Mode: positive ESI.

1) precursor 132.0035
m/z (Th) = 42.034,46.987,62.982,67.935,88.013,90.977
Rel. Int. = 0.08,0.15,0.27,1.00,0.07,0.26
Likely inorganic or metal-containing ion. (p = 0.80).

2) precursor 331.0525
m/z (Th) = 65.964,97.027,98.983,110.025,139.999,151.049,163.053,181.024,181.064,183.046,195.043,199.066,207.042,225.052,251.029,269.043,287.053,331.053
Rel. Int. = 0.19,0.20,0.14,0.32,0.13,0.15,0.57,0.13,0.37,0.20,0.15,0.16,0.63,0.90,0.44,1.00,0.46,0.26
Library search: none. Formula: undetermined.

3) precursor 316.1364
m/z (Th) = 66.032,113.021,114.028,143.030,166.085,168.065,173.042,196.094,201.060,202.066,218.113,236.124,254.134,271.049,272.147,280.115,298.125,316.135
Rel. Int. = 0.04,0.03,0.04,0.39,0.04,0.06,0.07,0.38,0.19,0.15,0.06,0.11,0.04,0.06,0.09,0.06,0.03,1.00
Fragment formulas: 272.147 C11H23NNaO5+, 236.124 C11H19NNaO3+, 196.094 C8H15NNaO3+, 173.042 C5H10NaO5+. Likely formula C12H23NO7 ([M+Na]+, ion C12H23NNaO7+). Class: Carboxylic acids and derivatives. (p = 0.96).
Ranked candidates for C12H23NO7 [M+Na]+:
  CC(C)CC(NC(C=O)C(O)C(O)C(O)CO)C(=O)O 0.09
  CCC(C)C(NC(C=O)C(O)C(O)C(O)CO)C(=O)O (in silico) 0.08
  other 0.83

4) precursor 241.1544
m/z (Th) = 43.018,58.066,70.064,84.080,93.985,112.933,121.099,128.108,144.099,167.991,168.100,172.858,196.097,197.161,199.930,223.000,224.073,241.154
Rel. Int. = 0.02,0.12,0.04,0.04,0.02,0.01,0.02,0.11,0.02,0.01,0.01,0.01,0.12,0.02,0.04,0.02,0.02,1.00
Tentative composition C12H21N2O3+. This spectrum alone may not be enough to confirm it. (p = 0.69).

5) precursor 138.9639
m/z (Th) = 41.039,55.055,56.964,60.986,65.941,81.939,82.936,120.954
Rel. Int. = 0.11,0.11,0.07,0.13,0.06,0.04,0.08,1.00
Likely inorganic or metal-containing ion. (p = 0.80).

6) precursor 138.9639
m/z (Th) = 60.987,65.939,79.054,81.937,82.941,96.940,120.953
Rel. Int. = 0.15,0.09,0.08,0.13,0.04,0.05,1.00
Likely inorganic or metal-containing ion. (p = 0.80).

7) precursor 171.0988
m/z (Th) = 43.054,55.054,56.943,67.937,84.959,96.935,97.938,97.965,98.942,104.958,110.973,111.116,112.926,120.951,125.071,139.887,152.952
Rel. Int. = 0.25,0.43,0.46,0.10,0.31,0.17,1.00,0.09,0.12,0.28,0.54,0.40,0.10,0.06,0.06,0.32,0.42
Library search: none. Formula: undetermined. Fragments with one fitting formula: 125.071 C6H9N2O+, 43.054 C3H7+.

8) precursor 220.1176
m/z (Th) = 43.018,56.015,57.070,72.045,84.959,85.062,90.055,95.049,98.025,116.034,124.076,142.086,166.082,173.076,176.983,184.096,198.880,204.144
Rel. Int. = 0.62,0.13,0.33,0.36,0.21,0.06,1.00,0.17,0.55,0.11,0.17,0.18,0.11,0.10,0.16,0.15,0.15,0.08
Fragment formulas: 90.055 C3H8NO2+, 72.045 C3H6NO+, 57.070 C4H9+, 43.018 C2H3O+. [M+H]+ of C9H17NO5, probably pantothenic acid, CC(C)(CO)C(O)C(=O)NCCC(=O)O. (p = 0.82).
Ranked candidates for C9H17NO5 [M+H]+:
  pantothenic acid, CC(C)(CO)C(O)C(=O)NCCC(=O)O 0.82
  other 0.18

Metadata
Source: Homo sapiens
Acquired on: 6545 Q-TOF LC/MS
Study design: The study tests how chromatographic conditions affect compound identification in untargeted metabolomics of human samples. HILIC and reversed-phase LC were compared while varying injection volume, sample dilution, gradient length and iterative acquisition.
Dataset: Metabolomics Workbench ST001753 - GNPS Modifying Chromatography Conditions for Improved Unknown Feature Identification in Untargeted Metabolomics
